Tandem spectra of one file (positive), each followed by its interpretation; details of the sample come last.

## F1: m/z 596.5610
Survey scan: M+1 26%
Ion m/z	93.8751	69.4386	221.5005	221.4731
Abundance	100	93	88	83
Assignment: Ion formula C37H74NO4+; adduct and structure open. This scan alone may not settle the call. Much of the strong signal is not assigned to this ion. Observed at 1075 s. CE 30.

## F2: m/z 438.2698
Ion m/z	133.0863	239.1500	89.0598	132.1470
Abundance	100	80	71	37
label	C6H13O3+	-	C4H9O2+	-
Assignment: Best ion formula, uncertain: C20H40NO9+. This spectrum alone may not be enough to confirm it. Confidence 0.79. The spectrum may be mixed. Observed at 1075 s. CE 30.

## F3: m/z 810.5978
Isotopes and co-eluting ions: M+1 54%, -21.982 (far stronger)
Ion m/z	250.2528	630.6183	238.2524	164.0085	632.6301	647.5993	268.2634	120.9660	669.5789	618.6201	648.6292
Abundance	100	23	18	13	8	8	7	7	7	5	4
label	C17H32N+	C42H80NO2+	C16H32N+	C2H8NNaO4P+	C40H83NNaO2+	-	C17H34NO+	-	C42H78NaO4+	-	C42H82NO3+
Assignment: A weak lead: PE 39:1, C44H86NO8P, [M+Na]+. Another ion of the same compound would help confirm this. Confidence 0.65. Observed at 1075 s. CE 30.

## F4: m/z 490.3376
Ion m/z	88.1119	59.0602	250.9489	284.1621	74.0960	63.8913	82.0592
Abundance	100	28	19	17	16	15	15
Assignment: Fragments with one fitting formula: 88.1119 C5H14N+, 74.0960 C4H12N+, 59.0602 C2H7N2+. Formula: undetermined. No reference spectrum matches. The spectrum may be mixed. Observed at 1076 s. CE 30.

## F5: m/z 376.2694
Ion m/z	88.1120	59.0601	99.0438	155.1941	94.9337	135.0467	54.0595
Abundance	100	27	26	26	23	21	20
label	C5H14N+	-	C5H7O2+	-	-	-	-
Assignment: Best ion formula, uncertain: C19H38NO6+. This scan alone may not settle the call. Confidence 0.89. The spectrum may be mixed. Observed at 1077 s. CE 30.

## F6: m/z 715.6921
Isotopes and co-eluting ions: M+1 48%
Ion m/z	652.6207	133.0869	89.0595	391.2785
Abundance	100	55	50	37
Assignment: Best ion formula, uncertain: C43H91N2O5+. This scan alone may not settle the call. Observed at 1073 s. CE 30.

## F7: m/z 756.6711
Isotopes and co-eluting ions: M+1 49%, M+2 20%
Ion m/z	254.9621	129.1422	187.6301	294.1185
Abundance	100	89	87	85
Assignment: Best ion formula, uncertain: C45H90NO7+. This scan alone may not settle the call. Much of the strong signal is not assigned to this ion. Observed at 1075 s. CE 30.

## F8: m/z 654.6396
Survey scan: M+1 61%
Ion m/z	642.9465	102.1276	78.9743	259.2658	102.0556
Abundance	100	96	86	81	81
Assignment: Best ion formula, uncertain: C41H84NO4+. This scan alone may not settle the call. Much of the strong signal is not assigned to this ion. Observed at 1076 s. CE 30.

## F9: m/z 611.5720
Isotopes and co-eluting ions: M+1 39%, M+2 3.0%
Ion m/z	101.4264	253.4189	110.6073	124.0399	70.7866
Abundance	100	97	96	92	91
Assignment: Best ion formula, uncertain: C37H75N2O4+. Another ion of the same compound would help confirm this. Much of the strong signal is not assigned to this ion. Observed at 1074 s. CE 30.

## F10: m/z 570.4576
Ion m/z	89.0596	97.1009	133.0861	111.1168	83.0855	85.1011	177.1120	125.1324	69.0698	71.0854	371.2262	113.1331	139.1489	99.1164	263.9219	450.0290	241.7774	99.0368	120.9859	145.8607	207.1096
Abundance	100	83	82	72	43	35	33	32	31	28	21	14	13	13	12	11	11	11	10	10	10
label	C4H9O2+	C7H13+	C6H13O3+	C8H15+	C6H11+	C6H13+	C8H17O4+	C9H17+	C5H9+	C5H11+	C16H35O9+	C8H17+	C10H19+	C7H15+	-	-	-	-	-	-	-
Assignment: Ion C29H64NO9+, likely [M+NH4]+ of C29H60O9; structure open. Confidence 0.74. The spectrum may be mixed. Observed at 1074 s. CE 30.
Possible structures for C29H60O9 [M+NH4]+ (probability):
  CCCCCCCCCCCCCOCCOCCOCCOCCOCCOCCOCCOCCO 14%
  CC(C)CCCCCCCCCCOCCOCCOCCOCCOCCOCCOCCOCCO 5%
  something else 81%

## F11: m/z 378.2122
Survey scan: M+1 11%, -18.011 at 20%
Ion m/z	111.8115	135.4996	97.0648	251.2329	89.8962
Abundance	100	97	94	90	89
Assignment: Best ion formula, uncertain: C17H32NO8+. This scan alone may not settle the call. Much of the strong signal is not assigned to this ion. Observed at 1074 s. CE 30.

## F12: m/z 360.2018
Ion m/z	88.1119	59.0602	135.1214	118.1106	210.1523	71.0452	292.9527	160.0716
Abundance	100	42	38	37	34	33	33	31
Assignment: Best ion formula, uncertain: C17H30NO7+. Another ion of the same compound would help confirm this. Much of the strong signal is not assigned to this ion. The spectrum may be mixed. Observed at 1075 s. CE 30.

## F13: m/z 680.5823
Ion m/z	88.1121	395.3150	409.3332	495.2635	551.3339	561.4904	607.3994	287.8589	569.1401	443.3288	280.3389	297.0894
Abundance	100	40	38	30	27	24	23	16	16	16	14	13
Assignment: Best ion formula, uncertain: C41H78NO6+. This scan alone may not settle the call. The spectrum may be mixed. Observed at 1077 s. CE 30.

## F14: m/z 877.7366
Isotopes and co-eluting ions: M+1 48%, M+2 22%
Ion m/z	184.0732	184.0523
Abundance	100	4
label	C5H15NO4P+	-
Assignment: Probably PC 41:0, C49H98NO8P, as [M+NH4]+. Confidence 0.72. Observed at 1075 s. CE 30.

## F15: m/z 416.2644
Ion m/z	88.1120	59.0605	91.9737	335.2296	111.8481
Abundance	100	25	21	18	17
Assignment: Fragments with one fitting formula: 88.1120 C5H14N+, 59.0605 C2H7N2+. Formula: undetermined. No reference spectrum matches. The spectrum may be mixed. Observed at 1074 s. CE 30.

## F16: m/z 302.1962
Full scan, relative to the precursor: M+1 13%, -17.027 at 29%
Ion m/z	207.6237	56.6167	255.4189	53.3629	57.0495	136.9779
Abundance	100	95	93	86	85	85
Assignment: Best ion formula, uncertain: C15H28NO5+. This scan alone may not settle the call. Much of the strong signal is not assigned to this ion. Observed at 1075 s. CE 30.

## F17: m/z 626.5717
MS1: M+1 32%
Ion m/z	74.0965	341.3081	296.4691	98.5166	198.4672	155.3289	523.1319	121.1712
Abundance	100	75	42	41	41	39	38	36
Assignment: Best ion formula, uncertain: C38H76NO5+. Much of the strong signal is not assigned to this ion. Observed at 1074 s. CE 30.

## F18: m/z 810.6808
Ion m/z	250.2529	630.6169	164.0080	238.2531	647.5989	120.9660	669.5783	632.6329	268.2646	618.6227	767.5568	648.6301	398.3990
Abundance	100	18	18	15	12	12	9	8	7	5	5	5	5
label	C17H32N+	C42H80NO2+	-	C16H32N+	C45H77NO+•	-	-	C42H82NO2+	-	-	-	-	C25H52NO2+
Assignment: A weak lead: HexCer 42:2;O2, C48H91NO8, [M+H]+. Confidence 0.53. The spectrum may be mixed. Observed at 1076 s. CE 30.

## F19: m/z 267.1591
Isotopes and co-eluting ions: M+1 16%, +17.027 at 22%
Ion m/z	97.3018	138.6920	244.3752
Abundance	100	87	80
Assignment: Ion formula C15H23O4+; adduct and structure open. This scan alone may not settle the call. Much of the strong signal is not assigned to this ion. Observed at 1074 s. CE 30.

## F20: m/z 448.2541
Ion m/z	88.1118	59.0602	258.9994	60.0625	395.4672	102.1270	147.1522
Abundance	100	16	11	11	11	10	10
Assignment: Fragments with one fitting formula: 88.1118 C5H14N+, 59.0602 C2H7N2+. Formula: undetermined. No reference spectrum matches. The spectrum may be mixed. Observed at 1073 s. CE 30.

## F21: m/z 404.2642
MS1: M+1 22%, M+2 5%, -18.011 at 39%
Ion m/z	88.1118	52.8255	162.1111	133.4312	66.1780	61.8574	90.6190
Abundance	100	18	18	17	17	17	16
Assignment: Best ion formula, uncertain: C20H38NO7+. Another ion of the same compound would help confirm this. Observed at 1076 s. CE 30.

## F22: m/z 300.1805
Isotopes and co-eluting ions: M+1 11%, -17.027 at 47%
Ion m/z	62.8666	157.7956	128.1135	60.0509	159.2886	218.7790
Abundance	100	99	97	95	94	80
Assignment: Best ion formula, uncertain: C15H26NO5+. This scan alone may not settle the call. Much of the strong signal is not assigned to this ion. Observed at 1073 s. CE 30.

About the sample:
Organism or sample type: Caenorhabditis elegans
Acquired on: Thermo Orbitrap ID-X Tribrid
Sample: material: whole worms (day 1 adults); time: day 1 adult; method: positive mode lipidomics, C18; genotype: osm-8(dr170) mutant; medium: NGM plates with OP50, 51 mM NaCl; sample source: C.Elegans tissue
Project: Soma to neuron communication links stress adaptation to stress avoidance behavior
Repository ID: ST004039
